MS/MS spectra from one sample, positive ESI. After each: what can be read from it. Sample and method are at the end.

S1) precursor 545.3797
> 30 %: [167.033 [C8H7O4+],261.153,279.160 [C16H23O4+],320.255]
5–30 %: [55.056,133.066,137.067,163.078,165.050,177.057,177.089 [C11H13O2+],179.069 [C10H11O3+]]
Call: Best ion formula, uncertain: C33H53O6+. This scan alone may not settle the call. Eluted at 7.4 min.

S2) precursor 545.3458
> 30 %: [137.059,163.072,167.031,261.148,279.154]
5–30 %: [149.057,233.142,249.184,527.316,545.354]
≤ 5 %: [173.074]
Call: Ion formula C32H49O7+; adduct and structure open. Another ion of the same compound would help confirm this. Eluted at 7.4 min.

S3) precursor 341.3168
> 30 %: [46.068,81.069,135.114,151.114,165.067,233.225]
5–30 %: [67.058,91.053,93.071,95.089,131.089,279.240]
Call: Best ion formula, uncertain: C20H41N2O2+. Another ion of the same compound would help confirm this. Eluted at 7.5 min.

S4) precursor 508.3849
> 30 %: [381.299 [C23H41O4+],473.347 [C26H49O7+]]
5–30 %: [105.072,163.154,177.161,289.256,307.264,325.272,399.309 [C23H43O5+]]
≤ 5 %: [109.100 [C8H13+],195.168,219.176 [C15H23O+],399.328]
Call: Tentatively bis(2,3-dihydroxypropyl) icosanedioate, O=C(CCCCCCCCCCCCCCCCCCC(=O)OCC(O)CO)OCC(O)CO or a related isomer (C26H50O8, [M+NH4]+). Likely class: Glycerolipids. This scan alone may not settle the call. Eluted at 7.5 min.
Ranked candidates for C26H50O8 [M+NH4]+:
- bis(2,3-dihydroxypropyl) icosanedioate, O=C(CCCCCCCCCCCCCCCCCCC(=O)OCC(O)CO)OCC(O)CO, p=0.40
- O=C(CCCCCCCCCCCCCCCCCCC(=O)OC(CO)CO)OC(CO)CO (in silico), p=0.05
- bis(2,3-dihydroxypropyl) 2-ethyloctadecanedioate, CCC(CCCCCCCCCCCCCCCC(=O)OCC(O)CO)C(=O)OCC(O)CO, p=0.03
- other, p=0.52

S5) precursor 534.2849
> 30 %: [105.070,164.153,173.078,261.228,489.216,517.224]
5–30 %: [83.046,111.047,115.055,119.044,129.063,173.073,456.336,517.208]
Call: Best ion formula, uncertain: C32H40NO6+. Another ion of the same compound would help confirm this. Eluted at 7.5 min.

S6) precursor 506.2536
> 30 %: [105.070 [C8H9+],489.225 [C30H33O6+]]
5–30 %: [119.049 [C8H7O+],121.061,249.113 [C14H17O4+],293.106,383.147 [C22H23O6+]]
≤ 5 %: [175.149 [C13H19+],369.178]
Call: Ion C30H36NO6+, likely [M+NH4]+ of C30H32O6; structure open. Eluted at 7.5 min.
Ranked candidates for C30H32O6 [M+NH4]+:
- Cc1ccc(C2OCC(C3OC(c4ccc(C)cc4)OC4COC(c5ccc(C)cc5)OC43)O2)cc1, p=0.11
- other, p=0.89

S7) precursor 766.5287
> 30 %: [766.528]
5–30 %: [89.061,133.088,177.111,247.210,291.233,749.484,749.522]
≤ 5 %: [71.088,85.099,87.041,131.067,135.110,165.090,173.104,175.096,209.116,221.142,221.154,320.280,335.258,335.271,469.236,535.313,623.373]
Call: Best ion formula, uncertain: C39H76NO13+. This scan alone may not settle the call. Eluted at 7.5 min.

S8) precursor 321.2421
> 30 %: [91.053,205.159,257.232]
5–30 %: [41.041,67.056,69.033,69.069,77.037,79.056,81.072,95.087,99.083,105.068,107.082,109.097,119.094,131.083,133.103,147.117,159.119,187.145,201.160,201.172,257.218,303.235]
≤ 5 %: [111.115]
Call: Ion formula C20H33O3+; adduct and structure open. Eluted at 7.5 min.

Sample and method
Source given for the study: unidentified soil organisms
Instrument: TripleTOF 5600
Material: soil
Method: positive mode, TripleTOF 5600
Dataset: Nitrogen deposition soil samples
